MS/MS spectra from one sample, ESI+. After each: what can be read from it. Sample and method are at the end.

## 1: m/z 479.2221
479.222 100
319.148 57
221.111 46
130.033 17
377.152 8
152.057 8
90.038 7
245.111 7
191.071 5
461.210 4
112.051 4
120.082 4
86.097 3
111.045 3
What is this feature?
Candidate ion formulas, none certain: C25H31N6O2S+ (87% of fragment height). Small ions: 120.082 C8H10N+, 112.051 C4H6N3O+, 111.045 C6H7O2+, 86.097 C5H12N+. Retention time: 147 s.

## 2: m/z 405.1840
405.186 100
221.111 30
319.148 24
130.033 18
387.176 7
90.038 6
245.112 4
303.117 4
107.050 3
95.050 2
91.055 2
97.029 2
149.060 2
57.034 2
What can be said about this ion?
Candidate ion formulas, none certain: C21H29N2O4S+ (100% of fragment height). Top candidate: [M+H]+ of C21H28N2O4S. Assuming C21H29N2O4S+: main product ions: 387.176 C21H27N2O3S+, 319.148 C17H23N2O2S+, 303.117 C16H19N2O2S+, 245.112 C14H17N2S+, 221.111 C12H17N2S+, 149.060 C9H9O2+, 130.033 C5H8NOS+, 107.050 C7H7O+, 97.029 C5H5O2+, 95.050 C6H7O+, 91.055 C7H7+, 90.038 C3H8NS+, 57.034 C3H5O+. Mass differences fit H2O to 387.176. Retention time: 147 s.

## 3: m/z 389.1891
389.190 100 C21H29N2O3S+ precursor
221.111 49 C12H17N2S+
130.033 14 C5H8NOS+
90.038 9 C3H8NS+
57.034 7 C3H5O+
113.060 3 C6H9O2+
205.080 3 C11H13N2S+
245.111 3 C14H17N2S+
95.050 2 C6H7O+
147.092 2 C9H11N2+
164.053 2
85.065 2
98.061 2
58.066 2
What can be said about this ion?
C21H29N2O3S+; most likely C21H28N2O3S as [M+H]+. No structure assigned. Retention time: 148 s.

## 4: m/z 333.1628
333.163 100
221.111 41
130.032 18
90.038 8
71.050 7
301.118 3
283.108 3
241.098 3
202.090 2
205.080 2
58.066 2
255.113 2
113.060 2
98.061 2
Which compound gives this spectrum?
Candidate ion formulas, none certain: C18H25N2O2S+ (91% of fragment height). Top candidate: [M+H]+ of C18H24N2O2S. Assuming C18H25N2O2S+: fragment formulas: 255.113 C15H15N2O2+, 241.098 C14H13N2O2+, 221.111 C12H17N2S+, 205.080 C11H13N2S+, 202.090 C9H16NO2S+, 130.032 C5H8NOS+, 113.060 C6H9O2+, 98.061 C5H8NO+, 90.038 C3H8NS+, 71.050 C4H7O+, 58.066 C3H8N+. Retention time: 148 s.

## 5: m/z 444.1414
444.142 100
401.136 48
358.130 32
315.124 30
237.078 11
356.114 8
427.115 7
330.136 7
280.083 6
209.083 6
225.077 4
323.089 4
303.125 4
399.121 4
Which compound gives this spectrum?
Reads as metal adduct ion. Retention time: 148 s.

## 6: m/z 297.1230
150.092 100 C9H12NO+
297.124 74 C17H17N2O3+ precursor
120.045 54 C7H6NO+
91.055 31 C7H7+
118.042 25 C8H6O+•
105.070 24 C8H9+
118.066 17 C8H8N+
81.071 10 C6H9+
69.995 8
265.098 7 C16H13N2O2+
93.071 7 C7H9+
79.055 6 C6H7+
222.092 6 C15H12NO+
95.087 6 C7H11+
Which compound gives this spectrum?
C17H17N2O3+; most likely C17H16N2O3 as [M+H]+. No structure assigned. Retention time: 148 s.

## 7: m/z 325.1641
134.060 100
107.050 82 C7H7O+
118.066 71
219.077 44
91.055 41 C7H7+
163.039 40 C9H7O3+
163.087 38
135.044 28 C8H7O2+
149.060 27 C9H9O2+
141.030 24
293.139 20 C16H21O5+
275.128 16 C16H19O4+
177.055 13 C10H9O3+
81.071 11 C6H9+
What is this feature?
Tentative composition C17H25O6+. Retention time: 149 s.

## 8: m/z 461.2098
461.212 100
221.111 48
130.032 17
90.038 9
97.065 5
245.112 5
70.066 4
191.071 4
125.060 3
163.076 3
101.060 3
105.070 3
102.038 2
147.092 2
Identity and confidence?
Candidate ion formulas, none certain: C24H33N2O5S+ (96% of fragment height). Top candidate: [M+H]+ of C24H32N2O5S. Assuming C24H33N2O5S+: fragments: 245.112 C14H17N2S+, 221.111 C12H17N2S+, 191.071 C11H11O3+, 163.076 C10H11O2+, 147.092 C9H11N2+, 130.032 C5H8NOS+, 125.060 C7H9O2+, 105.070 C8H9+, 102.038 C4H8NS+, 101.060 C5H9O2+, 97.065 C6H9O+, 90.038 C3H8NS+, 70.066 C4H8N+. Retention time: 149 s.

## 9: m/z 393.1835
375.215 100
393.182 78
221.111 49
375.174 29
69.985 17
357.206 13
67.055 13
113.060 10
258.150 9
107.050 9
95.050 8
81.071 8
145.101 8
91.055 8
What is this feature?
Small ions: 145.101 C11H13+, 107.050 C7H7O+, 95.050 C6H7O+, 91.055 C7H7+, 81.071 C6H9+, 67.055 C5H7+. Retention time: 150 s.

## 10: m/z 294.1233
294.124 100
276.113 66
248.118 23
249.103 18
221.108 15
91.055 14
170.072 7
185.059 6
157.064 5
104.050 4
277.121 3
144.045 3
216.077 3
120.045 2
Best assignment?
C17H16N3O2+; most likely C17H15N3O2 as [M+H]+. No structure assigned. Retention time: 150 s.

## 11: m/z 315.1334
255.113 100 C15H15N2O2+
315.135 62 C17H19N2O4+ precursor
297.124 56
227.119 50 C14H15N2O+
287.140 33 C16H19N2O3+
269.128 22
137.046 17
199.123 12 C13H15N2+
256.121 11
163.073 9 C5H11N2O4+
108.045 8 C6H6NO+
156.078 7
212.094 5
210.092 5 C14H12NO+
What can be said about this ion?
[M+H]+ of C17H18N2O4; a weak lead is C=CC1=C(C)C(=O)NC1=Cc1[nH]c(C=O)c(CCC(=O)O)c1C or something close to it. Retention time: 151 s.
Ranked candidates for C17H18N2O4 [M+H]+: C=CC1=C(C)C(=O)NC1=Cc1[nH]c(C=O)c(CCC(=O)O)c1C 0.41 | C=CC1=C(C)C(=Cc2[nH]c(C=O)c(CCC(=O)O)c2C)NC1=O 0.23 | something else 0.36

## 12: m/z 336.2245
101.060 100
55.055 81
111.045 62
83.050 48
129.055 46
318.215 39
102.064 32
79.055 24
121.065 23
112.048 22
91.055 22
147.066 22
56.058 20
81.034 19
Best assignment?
The ion is C20H31O4+. The selected precursor is its M+1 isotope peak. Retention time: 151 s.

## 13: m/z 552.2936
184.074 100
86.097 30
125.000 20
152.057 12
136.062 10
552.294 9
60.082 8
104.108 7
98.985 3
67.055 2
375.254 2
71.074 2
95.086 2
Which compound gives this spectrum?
Small ions: 104.108 C5H14NO+, 86.097 C5H12N+, 60.082 C3H10N+. Retention time: 152 s.

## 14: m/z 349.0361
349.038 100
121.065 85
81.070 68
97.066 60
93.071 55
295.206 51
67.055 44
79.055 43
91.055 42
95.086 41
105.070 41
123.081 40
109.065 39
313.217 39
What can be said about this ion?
Candidate ion formulas, none certain: C10H14N4O6PS+ (81% of fragment height). Small ions: 123.081 C8H11O+, 109.065 C7H9O+, 105.070 C8H9+, 97.066 C6H9O+, 95.086 C7H11+, 93.071 C7H9+, 91.055 C7H7+, 81.070 C6H9+, 79.055 C6H7+, 67.055 C5H7+. Retention time: 152 s.

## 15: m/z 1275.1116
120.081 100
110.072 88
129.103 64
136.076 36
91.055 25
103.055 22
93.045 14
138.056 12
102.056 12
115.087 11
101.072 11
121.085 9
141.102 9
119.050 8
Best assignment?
Small ions: 138.056 C7H8NO2+, 120.081 C8H10N+, 115.087 C5H11N2O+, 110.072 C5H8N3+, 103.055 C8H7+, 102.056 C4H8NO2+, 101.072 C4H9N2O+, 93.045 C5H5N2+, 91.055 C7H7+. Retention time: 152 s.

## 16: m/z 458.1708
308.140 100 C18H18N3O2+
340.130 77 C18H18N3O4+
214.098 69 C12H12N3O+
134.060 19 C8H8NO+
107.050 17 C7H7O+
91.055 16 C7H7+
97.040 12 C4H5N2O+
177.066 11 C9H9N2O2+
136.076 11 C8H10NO+
169.076 9 C11H9N2+
233.080 8
291.113 8 C18H15N2O2+
186.103 8 C11H12N3+
118.066 7 C8H8N+
Best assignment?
C26H24N3O5+; most likely C26H23N3O5 as [M+H]+. No structure assigned. Retention time: 153 s.

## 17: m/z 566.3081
184.074 100
86.097 30 C5H12N+
125.000 18
566.310 11 C24H50NNaO10P+ precursor
60.082 6 C3H10N+
104.108 4 C5H14NO+
98.985 3
71.074 2
Which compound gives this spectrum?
Tentative composition C24H50NNaO10P+. Another ion of the same compound would help confirm this. Retention time: 153 s.

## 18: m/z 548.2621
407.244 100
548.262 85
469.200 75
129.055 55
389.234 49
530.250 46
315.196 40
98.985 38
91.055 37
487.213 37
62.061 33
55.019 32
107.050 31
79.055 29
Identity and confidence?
Candidate ion formulas, none certain: C25H43NO10P+ (94% of fragment height); C30H39NNaO7+ (94% of fragment height). Top candidate: [M+H]+ of C25H42NO10P. Assuming C25H43NO10P+: peaks explained: 487.213 C23H36O9P+, 469.200 C23H34O8P+, 407.244 C23H35O6+, 389.234 C23H33O5+, 129.055 C6H9O3+, 107.050 C7H7O+, 98.985 H4O4P+, 91.055 C7H7+, 79.055 C6H7+, 62.061 C2H8NO+, 55.019 C3H3O+. Retention time: 154 s.

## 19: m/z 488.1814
107.050 100 C7H7O+
281.129 42
350.114 42
91.055 41 C7H7+
304.108 29 C15H16N2O5+•
130.065 25 C9H8N+
322.119 23 C15H18N2O6+•
276.113 18 C17H14N3O+
244.072 17
488.179 17 C27H26N3O6+ precursor
397.127 13
294.124 13 C14H18N2O5+•
308.140 13 C15H20N2O5+•
137.060 12 C8H9O2+
What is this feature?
C27H26N3O6+; most likely C27H25N3O6 as [M+H]+. No structure assigned. Retention time: 155 s.

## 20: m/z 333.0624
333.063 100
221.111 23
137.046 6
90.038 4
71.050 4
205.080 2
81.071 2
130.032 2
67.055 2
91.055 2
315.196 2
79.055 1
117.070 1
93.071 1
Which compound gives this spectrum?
Small ions: 117.070 C9H9+, 93.071 C7H9+, 91.055 C7H7+, 81.071 C6H9+, 79.055 C6H7+, 71.050 C4H7O+, 67.055 C5H7+. Retention time: 155 s.

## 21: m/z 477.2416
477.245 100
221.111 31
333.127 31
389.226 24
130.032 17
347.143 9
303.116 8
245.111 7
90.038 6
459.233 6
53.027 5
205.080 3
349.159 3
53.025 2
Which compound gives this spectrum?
Candidate ion formulas, none certain: C25H37N2O5S+ (87% of fragment height). Top candidate: [M+H]+ of C25H36N2O5S. Assuming C25H37N2O5S+: assigned ions: 459.233 C25H35N2O4S+, 349.159 C18H25N2O3S+, 333.127 C17H21N2O3S+, 245.111 C14H17N2S+, 221.111 C12H17N2S+, 205.080 C11H13N2S+, 130.032 C5H8NOS+, 90.038 C3H8NS+. Mass differences fit H2O to 459.233. Retention time: 155 s.

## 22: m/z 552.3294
184.074 100 C5H15NO4P+
104.108 84 C5H14NO+
86.097 50 C5H12N+
125.000 27 C2H6O4P+
552.331 17 C26H51NO9P+ precursor
60.082 15 C3H10N+
534.321 13 C26H49NO8P+
71.074 6
98.985 4 H4O4P+
452.242 3
412.210 3
Identity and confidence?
A weak lead: LPC 18:2;O2, C26H50NO9P, [M+H]+. Retention time: 156 s.

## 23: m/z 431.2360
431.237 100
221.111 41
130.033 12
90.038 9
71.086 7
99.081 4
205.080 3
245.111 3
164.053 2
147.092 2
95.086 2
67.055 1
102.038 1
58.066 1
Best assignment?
Candidate ion formulas, none certain: C24H35N2O3S+ (100% of fragment height). Top candidate: [M+H]+ of C24H34N2O3S. Assuming C24H35N2O3S+: main product ions: 245.111 C14H17N2S+, 221.111 C12H17N2S+, 205.080 C11H13N2S+, 164.053 C9H10NS+, 147.092 C9H11N2+, 130.033 C5H8NOS+, 99.081 C6H11O+, 95.086 C7H11+, 90.038 C3H8NS+, 71.086 C5H11+. Retention time: 158 s.

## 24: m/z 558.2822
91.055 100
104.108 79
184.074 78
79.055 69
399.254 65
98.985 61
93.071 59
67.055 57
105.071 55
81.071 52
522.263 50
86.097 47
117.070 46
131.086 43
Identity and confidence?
Candidate ion formulas, none certain: C27H45NO9P+ (100% of fragment height). Top candidate: [M+H]+ of C27H44NO9P. Assuming C27H45NO9P+: peaks explained: 522.263 C27H41NO7P+, 184.074 C5H15NO4P+, 131.086 C10H11+, 117.070 C9H9+, 105.071 C8H9+, 104.108 C5H14NO+, 98.985 H4O4P+, 93.071 C7H9+, 91.055 C7H7+, 86.097 C5H12N+, 81.071 C6H9+, 79.055 C6H7+, 67.055 C5H7+. Mass differences fit 2 H2O to 522.263. Retention time: 158 s.

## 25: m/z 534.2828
375.254 100 C23H35O4+
91.055 85 C7H7+
416.183 73
184.074 64 C5H15NO4P+
79.055 57 C6H7+
93.071 57 C7H9+
81.071 54 C6H9+
104.108 53 C5H14NO+
67.055 52 C5H7+
98.985 52 H4O4P+
105.071 51 C8H9+
498.263 51 C25H41NO7P+
301.216 43
117.070 42 C9H9+
What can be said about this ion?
Tentative composition C25H45NO9P+. Retention time: 159 s.

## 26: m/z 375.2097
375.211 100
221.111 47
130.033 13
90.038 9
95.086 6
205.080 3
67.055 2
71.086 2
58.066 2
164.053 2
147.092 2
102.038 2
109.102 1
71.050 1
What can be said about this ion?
Candidate ion formulas, none certain: C21H31N2O2S+ (97% of fragment height). Top candidate: [M+H]+ of C21H30N2O2S. Assuming C21H31N2O2S+: peaks explained: 221.111 C12H17N2S+, 205.080 C11H13N2S+, 164.053 C9H10NS+, 130.033 C5H8NOS+, 95.086 C7H11+, 90.038 C3H8NS+, 71.086 C5H11+, 67.055 C5H7+, 58.066 C3H8N+. Retention time: 159 s.

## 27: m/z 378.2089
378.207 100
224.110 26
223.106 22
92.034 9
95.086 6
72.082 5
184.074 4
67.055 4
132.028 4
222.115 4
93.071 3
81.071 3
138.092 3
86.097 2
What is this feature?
Small ions: 138.092 C8H12NO+, 95.086 C7H11+, 93.071 C7H9+, 86.097 C5H12N+, 81.071 C6H9+, 72.082 C4H10N+, 67.055 C5H7+. Retention time: 161 s.

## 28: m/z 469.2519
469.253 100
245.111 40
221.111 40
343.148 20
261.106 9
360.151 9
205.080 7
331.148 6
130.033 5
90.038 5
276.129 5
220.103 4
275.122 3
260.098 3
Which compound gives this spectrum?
Candidate ion formulas, none certain: C27H37N2O3S+ (94% of fragment height). Top candidate: [M+H]+ of C27H36N2O3S. Assuming C27H37N2O3S+: assigned ions: 343.148 C19H23N2O2S+, 331.148 C18H23N2O2S+, 275.122 C15H19N2OS+, 261.106 C14H17N2OS+, 245.111 C14H17N2S+, 221.111 C12H17N2S+, 205.080 C11H13N2S+, 130.033 C5H8NOS+, 90.038 C3H8NS+. Retention time: 162 s.

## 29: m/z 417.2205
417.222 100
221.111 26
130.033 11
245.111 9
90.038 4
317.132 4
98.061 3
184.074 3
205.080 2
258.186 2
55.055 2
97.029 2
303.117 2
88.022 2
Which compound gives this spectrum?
Candidate ion formulas, none certain: C23H33N2O3S+ (96% of fragment height). Top candidate: [M+H]+ of C23H32N2O3S. Assuming C23H33N2O3S+: assigned ions: 317.132 C17H21N2O2S+, 303.117 C16H19N2O2S+, 258.186 C17H24NO+, 245.111 C14H17N2S+, 221.111 C12H17N2S+, 205.080 C11H13N2S+, 130.033 C5H8NOS+, 98.061 C5H8NO+, 97.029 C5H5O2+, 90.038 C3H8NS+, 88.022 C3H6NS+, 55.055 C4H7+. Retention time: 162 s.

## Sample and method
Sample origin: Mus musculus
Mass spectrometer: Q Exactive Plus
Preparation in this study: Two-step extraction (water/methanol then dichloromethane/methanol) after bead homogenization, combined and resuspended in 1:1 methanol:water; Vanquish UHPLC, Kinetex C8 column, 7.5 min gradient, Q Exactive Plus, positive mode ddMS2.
Material: lung tissue
Method: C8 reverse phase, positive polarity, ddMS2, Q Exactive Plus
Health: influenza
Latitude and longitude as deposited: 35.19 N, 97.44 W
Treatment: influenza A virus infection
Extract: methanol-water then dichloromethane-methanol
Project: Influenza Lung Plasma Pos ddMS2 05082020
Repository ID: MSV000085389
